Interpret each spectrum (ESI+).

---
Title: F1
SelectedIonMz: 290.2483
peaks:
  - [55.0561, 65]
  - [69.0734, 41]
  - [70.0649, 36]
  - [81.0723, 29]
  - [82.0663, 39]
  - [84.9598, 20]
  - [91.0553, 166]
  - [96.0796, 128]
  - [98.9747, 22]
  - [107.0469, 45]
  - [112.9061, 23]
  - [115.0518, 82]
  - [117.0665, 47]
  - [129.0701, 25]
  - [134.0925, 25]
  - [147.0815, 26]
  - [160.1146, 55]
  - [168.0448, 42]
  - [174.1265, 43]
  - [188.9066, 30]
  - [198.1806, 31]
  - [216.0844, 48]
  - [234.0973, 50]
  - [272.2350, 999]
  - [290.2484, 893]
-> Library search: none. Ranked ion formulas (unconfirmed): C19H32NO+ (48% of fragment height). If right, neutral C19H31NO, [M+H]+. If C19H32NO+: main product ions: 272.2350 C19H30N+, 174.1265 C12H16N+, 96.0796 C6H10N+, 91.0553 C7H7+. Elutes at 4.5 min.

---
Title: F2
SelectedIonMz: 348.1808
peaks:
  - [105.0676, 69]
  - [107.0492, 999, "C7H7O+"]
  - [133.0633, 221, "C9H9O+"]
  - [145.0638, 129, "C10H9O+"]
  - [163.0767, 432, "C10H11O2+"]
  - [181.0834, 485]
-> Ion C19H26NO5+, likely [M+NH4]+ of C19H22O5; structure open. Class: Benzene and substituted derivatives. Estimated probability 0.90. Elutes at 4.6 min.
Possible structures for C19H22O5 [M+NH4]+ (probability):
- OCC(O)COc1ccc(Cc2ccc(OCC3CO3)cc2)cc1 0.59
- something else 0.41

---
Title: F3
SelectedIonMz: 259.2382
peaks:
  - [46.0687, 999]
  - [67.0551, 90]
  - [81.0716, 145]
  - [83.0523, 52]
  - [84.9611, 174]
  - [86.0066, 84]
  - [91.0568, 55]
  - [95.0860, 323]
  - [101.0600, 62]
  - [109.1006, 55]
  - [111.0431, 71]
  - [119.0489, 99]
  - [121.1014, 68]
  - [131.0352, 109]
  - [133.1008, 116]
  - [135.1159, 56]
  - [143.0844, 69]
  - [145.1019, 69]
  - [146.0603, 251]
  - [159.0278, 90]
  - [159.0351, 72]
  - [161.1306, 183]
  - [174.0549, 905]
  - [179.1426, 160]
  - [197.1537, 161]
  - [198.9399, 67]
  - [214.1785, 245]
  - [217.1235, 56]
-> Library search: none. No confident formula. Small ions: 95.0860 C7H11+, 67.0551 C5H7+. Elutes at 4.6 min.

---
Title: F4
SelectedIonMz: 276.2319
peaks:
  - [55.0564, 148]
  - [67.0544, 491, "C5H7+"]
  - [69.0746, 166]
  - [77.0432, 497]
  - [79.0540, 592, "C6H7+"]
  - [79.0623, 178]
  - [81.0703, 989, "C6H9+"]
  - [84.9619, 61]
  - [91.0557, 889, "C7H7+"]
  - [93.0705, 931, "C7H9+"]
  - [95.0872, 390]
  - [105.0690, 882, "C8H9+"]
  - [107.0852, 999, "C8H11+"]
  - [117.0694, 144, "C9H9+"]
  - [119.0865, 400, "C9H11+"]
  - [121.1009, 476, "C9H13+"]
  - [130.0676, 228]
  - [133.1032, 538]
  - [135.1168, 271, "C10H15+"]
  - [145.1008, 481, "C11H13+"]
  - [147.1165, 404, "C11H15+"]
  - [149.1260, 650]
  - [159.1107, 84]
  - [161.1366, 634]
  - [173.1288, 263]
  - [185.1360, 362]
  - [241.1953, 103, "C18H25+"]
  - [259.2040, 965, "C18H27O+"]
-> Composition C18H30NO+; not identified further. This scan alone may not settle the call. Estimated probability 0.97. Elutes at 4.6 min.

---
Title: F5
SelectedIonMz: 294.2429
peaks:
  - [67.0557, 597]
  - [69.0705, 240, "C5H9+"]
  - [77.0408, 316]
  - [79.0555, 882, "C6H7+"]
  - [81.0707, 600, "C6H9+"]
  - [91.0539, 831, "C7H7+"]
  - [93.0700, 999, "C7H9+"]
  - [95.0875, 446]
  - [105.0680, 401]
  - [107.0851, 671, "C8H11+"]
  - [117.0696, 290, "C9H9+"]
  - [119.0860, 409, "C9H11+"]
  - [121.1005, 397, "C9H13+"]
  - [131.0898, 589]
  - [133.1002, 392, "C10H13+"]
  - [135.1161, 665, "C10H15+"]
  - [137.0930, 458]
  - [145.1031, 310]
  - [147.1202, 387]
  - [149.1351, 314]
  - [159.1172, 325, "C12H15+"]
  - [161.1344, 300]
  - [175.1480, 232, "C13H19+"]
  - [201.1635, 263, "C15H21+"]
  - [231.2117, 250, "C17H27+"]
  - [241.1942, 224, "C18H25+"]
  - [259.2038, 729, "C18H27O+"]
  - [277.2200, 411]
-> Composition C18H32NO2+; not identified further. This scan alone may not settle the call. Estimated probability 0.98. Elutes at 4.7 min.

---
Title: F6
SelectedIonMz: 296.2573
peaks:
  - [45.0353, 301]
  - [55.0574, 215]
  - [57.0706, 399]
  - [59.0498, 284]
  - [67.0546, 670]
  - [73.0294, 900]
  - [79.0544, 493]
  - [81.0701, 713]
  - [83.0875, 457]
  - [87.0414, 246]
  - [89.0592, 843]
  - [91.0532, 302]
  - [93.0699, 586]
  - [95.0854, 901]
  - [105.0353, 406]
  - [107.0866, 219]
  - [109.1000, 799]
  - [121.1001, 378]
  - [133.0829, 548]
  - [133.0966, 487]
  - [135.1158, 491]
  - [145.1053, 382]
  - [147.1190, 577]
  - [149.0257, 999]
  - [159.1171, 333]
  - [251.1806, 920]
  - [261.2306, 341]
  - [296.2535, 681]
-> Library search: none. No confident formula. Small ions: 107.0866 C8H11+, 95.0854 C7H11+, 93.0699 C7H9+, 89.0592 C4H9O2+, 81.0701 C6H9+, 79.0544 C6H7+, 73.0294 C3H5O2+, 67.0546 C5H7+, 59.0498 C3H7O+, 57.0706 C4H9+. Possible markers: 89.0592 (polyethylene glycol unit). Elutes at 4.8 min.

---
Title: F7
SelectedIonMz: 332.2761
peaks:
  - [67.0531, 315, "C5H7+"]
  - [80.0483, 859]
  - [81.0691, 746, "C6H9+"]
  - [85.0656, 472, "C5H9O+"]
  - [93.0669, 247]
  - [95.0848, 999, "C7H11+"]
  - [107.0491, 397, "C7H7O+"]
  - [107.0856, 397, "C8H11+"]
  - [137.1330, 150, "C10H17+"]
  - [151.1077, 472]
  - [226.1794, 770]
  - [279.2284, 856]
-> Composition C18H38NO4+; not identified further. This scan alone may not settle the call. Estimated probability 0.92. Elutes at 4.9 min.

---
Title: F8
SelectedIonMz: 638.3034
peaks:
  - [69.0351, 376]
  - [86.0979, 45]
  - [155.0690, 759, "C8H11O3+"]
  - [173.0813, 370, "C8H13O4+"]
  - [241.1066, 266, "C12H17O5+"]
  - [294.2367, 84]
  - [345.1550, 999, "C16H25O8+"]
  - [363.1659, 140, "C16H27O9+"]
  - [395.1615, 49]
  - [431.2033, 102]
  - [449.2000, 363, "C20H33O11+"]
  - [517.2206, 333]
  - [535.2225, 113]
  - [535.2503, 170]
  - [621.2647, 183]
  - [621.2812, 91]
-> Tentatively CC(O)CC(=O)OC(C)CC(=O)OC(C)CC(=O)OC(C)CC(=O)OC(C)CC(=O)OC(C)CC(=O)OC(C)CC(=O)O (C28H44O15, [M+NH4]+). Class: Carboxylic acids and derivatives. This scan alone may not settle the call. Estimated probability 0.69. Elutes at 4.9 min.
Possible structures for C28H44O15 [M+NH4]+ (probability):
- CC(O)CC(=O)OC(C)CC(=O)OC(C)CC(=O)OC(C)CC(=O)OC(C)CC(=O)OC(C)CC(=O)OC(C)CC(=O)O 0.69
- something else 0.31

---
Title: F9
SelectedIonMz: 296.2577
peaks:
  - [45.0364, 256]
  - [46.0662, 186, "C2H8N+"]
  - [55.0562, 158]
  - [57.0346, 184, "C3H5O+"]
  - [67.0560, 571]
  - [73.0296, 819, "C3H5O2+"]
  - [79.0541, 488, "C6H7+"]
  - [81.0703, 999, "C6H9+"]
  - [89.0598, 387]
  - [91.0537, 276, "C7H7+"]
  - [93.0685, 162, "C7H9+"]
  - [95.0852, 665, "C7H11+"]
  - [105.0702, 360, "C8H9+"]
  - [107.0855, 376, "C8H11+"]
  - [109.1014, 302, "C8H13+"]
  - [121.1000, 416, "C9H13+"]
  - [131.0887, 314]
  - [133.0896, 211]
  - [135.1163, 319, "C10H15+"]
  - [149.0251, 372]
  - [149.0929, 223]
  - [149.1301, 149]
  - [163.1479, 234, "C12H19+"]
  - [177.1619, 162]
  - [195.1214, 256]
  - [251.1859, 483]
  - [267.0963, 199]
  - [279.2271, 560]
-> Ion C18H34NO2+, likely [M+H]+ of C18H33NO2; structure open. Estimated probability 0.71. Elutes at 4.9 min.

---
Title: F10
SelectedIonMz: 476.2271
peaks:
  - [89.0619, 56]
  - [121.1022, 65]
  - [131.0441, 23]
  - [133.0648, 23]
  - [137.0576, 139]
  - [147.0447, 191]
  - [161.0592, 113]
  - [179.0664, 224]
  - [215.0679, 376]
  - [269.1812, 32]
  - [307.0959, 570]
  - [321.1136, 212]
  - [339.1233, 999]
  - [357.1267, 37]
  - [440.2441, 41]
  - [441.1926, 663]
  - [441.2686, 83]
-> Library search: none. No confident formula. Neutral losses: H2O + NH3 to 441.1926. Small ions: 121.1022 C9H13+. Elutes at 5.0 min.

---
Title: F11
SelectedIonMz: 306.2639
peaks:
  - [46.0705, 42]
  - [58.0668, 16]
  - [69.0690, 34, "C5H9+"]
  - [71.0836, 17]
  - [74.0597, 77, "C3H8NO+"]
  - [86.0605, 38, "C4H8NO+"]
  - [88.0754, 257, "C4H10NO+"]
  - [91.0504, 13]
  - [98.9726, 21]
  - [104.0677, 49]
  - [122.0804, 23, "C4H12NO3+"]
  - [132.0883, 16]
  - [132.1003, 32]
  - [162.1128, 26, "C7H16NO3+"]
  - [166.1079, 27, "C6H16NO4+"]
  - [214.2156, 447, "C13H28NO+"]
  - [218.2065, 20]
  - [258.2429, 205, "C15H32NO2+"]
  - [288.2433, 12]
  - [306.2610, 999, "C16H36NO4+ precursor"]
-> Best ion formula, uncertain: C16H36NO4+. Estimated probability 0.89. Elutes at 5.0 min.
Possible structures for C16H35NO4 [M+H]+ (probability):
- 3-[decyl(2,3-dihydroxypropyl)amino]propane-1,2-diol, CCCCCCCCCCN(CC(O)CO)CC(O)CO 0.09
- CCCCCCCCCC[N+]([O-])(CCO)CCOCCO (in silico) 0.06
- something else 0.85

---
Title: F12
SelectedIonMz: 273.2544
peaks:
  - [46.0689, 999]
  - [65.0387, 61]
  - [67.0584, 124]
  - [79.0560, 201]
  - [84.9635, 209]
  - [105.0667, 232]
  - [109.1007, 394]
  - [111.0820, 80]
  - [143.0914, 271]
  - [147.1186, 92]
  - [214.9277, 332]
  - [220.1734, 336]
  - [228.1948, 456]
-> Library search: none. No confident formula. Small ions: 65.0387 C5H5+. Elutes at 5.1 min.

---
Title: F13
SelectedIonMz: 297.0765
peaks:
  - [73.0292, 32]
  - [73.0481, 37]
  - [81.0703, 45]
  - [89.0626, 43]
  - [90.0618, 33]
  - [95.0858, 83]
  - [96.0891, 72]
  - [105.0722, 40]
  - [109.1022, 59]
  - [128.0631, 32]
  - [139.0536, 54, "C11H7+"]
  - [140.0653, 33]
  - [152.0091, 35]
  - [165.0692, 39]
  - [180.0092, 85]
  - [196.0515, 58]
  - [219.1411, 71]
  - [221.1624, 58]
  - [224.0462, 130]
  - [225.0589, 59]
  - [248.9870, 123]
  - [251.1638, 65]
  - [253.0455, 100]
  - [262.2296, 56]
  - [265.0148, 57]
  - [281.0485, 226]
  - [282.0518, 999]
  - [297.0749, 809, "C17H13O5+ precursor"]
-> Best ion formula, uncertain: C17H13O5+. Estimated probability 0.67. Elutes at 5.1 min.

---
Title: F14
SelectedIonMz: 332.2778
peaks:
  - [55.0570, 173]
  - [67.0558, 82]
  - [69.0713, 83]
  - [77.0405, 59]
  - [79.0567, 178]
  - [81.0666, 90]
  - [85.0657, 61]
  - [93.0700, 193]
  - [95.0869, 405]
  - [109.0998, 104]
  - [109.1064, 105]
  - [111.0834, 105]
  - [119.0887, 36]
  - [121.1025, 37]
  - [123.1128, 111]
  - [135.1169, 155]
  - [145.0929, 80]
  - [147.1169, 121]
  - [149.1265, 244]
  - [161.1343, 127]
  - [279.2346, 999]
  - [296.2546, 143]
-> Best ion formula, uncertain: C18H38NO4+. This scan alone may not settle the call. Elutes at 5.2 min.

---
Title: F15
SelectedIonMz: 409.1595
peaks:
  - [105.0702, 134, "C8H9+"]
  - [107.0469, 98, "C5H8NaO+"]
  - [133.0653, 90, "C9H9O+"]
  - [147.0877, 21]
  - [181.0883, 140]
  - [182.0895, 141]
  - [409.1620, 999, "C22H26NaO6+ precursor"]
-> Ion C22H26NaO6+, likely [M+Na]+ of C22H26O6; structure open. This ion alone may not settle the call. Estimated probability 0.74. Elutes at 5.2 min.

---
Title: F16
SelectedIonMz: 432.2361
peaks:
  - [46.0683, 63]
  - [60.0828, 21]
  - [69.0346, 22]
  - [73.0483, 30]
  - [77.0386, 23]
  - [91.0565, 26]
  - [93.0711, 112, "C7H9+"]
  - [100.1156, 27]
  - [105.0700, 999, "C8H9+"]
  - [121.0656, 323, "C8H9O+"]
  - [129.0570, 91]
  - [147.0629, 22]
  - [147.1134, 32]
  - [159.1138, 22]
  - [217.1262, 39]
  - [263.0872, 43]
  - [265.1968, 44, "C20H25+"]
  - [267.1151, 102]
  - [369.0946, 111]
  - [369.1907, 163]
  - [387.1806, 307, "C22H27O6+"]
  - [432.2385, 56, "C24H34NO6+ precursor"]
-> Best ion formula, uncertain: C24H34NO6+. Estimated probability 0.58. Elutes at 5.2 min.

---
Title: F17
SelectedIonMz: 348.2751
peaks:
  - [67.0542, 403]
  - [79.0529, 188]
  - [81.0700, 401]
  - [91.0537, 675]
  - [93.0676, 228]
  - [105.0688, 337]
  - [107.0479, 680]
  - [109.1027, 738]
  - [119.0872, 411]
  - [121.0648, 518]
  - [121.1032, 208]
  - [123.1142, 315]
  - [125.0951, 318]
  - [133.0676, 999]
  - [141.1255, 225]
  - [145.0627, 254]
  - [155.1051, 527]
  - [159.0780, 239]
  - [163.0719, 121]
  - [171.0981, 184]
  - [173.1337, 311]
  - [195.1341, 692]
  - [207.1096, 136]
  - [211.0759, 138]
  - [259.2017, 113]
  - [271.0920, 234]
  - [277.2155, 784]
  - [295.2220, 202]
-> Best ion formula, uncertain: C18H38NO5+. Much of the strong signal is not assigned to this ion. Elutes at 5.2 min.

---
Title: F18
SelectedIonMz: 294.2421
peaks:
  - [53.0417, 100]
  - [55.0195, 330]
  - [55.0543, 191, "C4H7+"]
  - [67.0563, 631]
  - [69.0678, 214]
  - [77.0379, 287, "C6H5+"]
  - [79.0547, 412, "C6H7+"]
  - [81.0699, 878, "C6H9+"]
  - [83.0846, 125, "C6H11+"]
  - [91.0545, 555, "C7H7+"]
  - [93.0691, 512, "C7H9+"]
  - [95.0859, 568, "C7H11+"]
  - [97.0596, 102]
  - [105.0686, 491, "C8H9+"]
  - [107.0862, 551, "C8H11+"]
  - [109.0664, 108]
  - [111.0758, 109]
  - [119.0839, 598]
  - [121.0995, 170]
  - [133.1015, 473, "C10H13+"]
  - [135.1131, 199]
  - [143.0816, 123]
  - [147.1166, 313, "C11H15+"]
  - [149.1331, 126, "C11H17+"]
  - [161.1413, 131]
  - [179.1404, 138]
  - [259.2084, 221]
  - [277.2122, 999]
-> Best ion formula, uncertain: C18H32NO2+. Estimated probability 0.87. Elutes at 5.2 min.

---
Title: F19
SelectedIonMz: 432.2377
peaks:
  - [46.0687, 137]
  - [81.0720, 28]
  - [83.0500, 85, "C5H7O+"]
  - [105.0708, 999, "C8H9+"]
  - [121.0691, 256]
  - [267.1356, 203, "C18H19O2+"]
  - [333.1690, 227, "C19H25O5+"]
  - [369.1987, 60]
  - [387.1820, 550, "C22H27O6+"]
-> Ion C24H34NO6+, likely [M+NH4]+ of C24H30O6; structure open. This scan alone may not settle the call. Estimated probability 0.89. Elutes at 5.2 min.

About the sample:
Source given for the study: unidentified soil organisms
Instrument: TripleTOF 5600
Study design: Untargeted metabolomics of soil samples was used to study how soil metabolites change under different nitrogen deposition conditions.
Method: positive mode, TripleTOF 5600
Material: soil
Data set: Nitrogen deposition soil samples
